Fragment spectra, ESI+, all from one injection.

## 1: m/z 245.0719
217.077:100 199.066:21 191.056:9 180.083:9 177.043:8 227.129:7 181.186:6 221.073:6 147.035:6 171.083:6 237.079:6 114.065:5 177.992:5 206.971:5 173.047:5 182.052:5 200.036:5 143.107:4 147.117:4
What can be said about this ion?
Precursor loses CO to 217.077, CH2O2 to 199.066. Candidate ion formulas, none certain: C13H10FN2O2+ (26% of fragment height). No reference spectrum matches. Retention 59 s.

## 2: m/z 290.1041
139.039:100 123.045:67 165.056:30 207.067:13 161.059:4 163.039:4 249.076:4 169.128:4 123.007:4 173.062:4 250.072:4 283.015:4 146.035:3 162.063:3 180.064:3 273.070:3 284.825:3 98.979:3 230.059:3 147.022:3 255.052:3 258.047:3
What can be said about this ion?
By mass alone: 139.039 C7H7O3+, 123.045 C7H7O2+. No confident formula. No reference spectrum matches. Retention 99 s.

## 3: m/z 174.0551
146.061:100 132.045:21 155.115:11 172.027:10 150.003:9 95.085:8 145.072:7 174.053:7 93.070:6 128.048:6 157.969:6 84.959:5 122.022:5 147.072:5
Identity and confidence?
Precursor loses CO to 146.061, C2H2O to 132.045. Ion formula C10H8NO2+; adduct and structure open. A better scan would help confirm this. Retention 132 s.
Structure candidates, most likely first: (2-oxo-2,3-dihydro-1H-indol-3-yl)acetic acid, O=C(O)CC1C(O)=Nc2ccccc21 as [M+H-H2O]+: 0.23; N-Phenylmaleimide, O=C1C=CC(=O)N1c1ccccc1 as [M+H]+: 0.04; not listed: 0.73

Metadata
Organism: Homo sapiens
Mass spectrometer: maXis
Sample metadata: material: feces
Dataset: Danone fermentation study
Tags: fecal, fermentation, fermented foods
Accession: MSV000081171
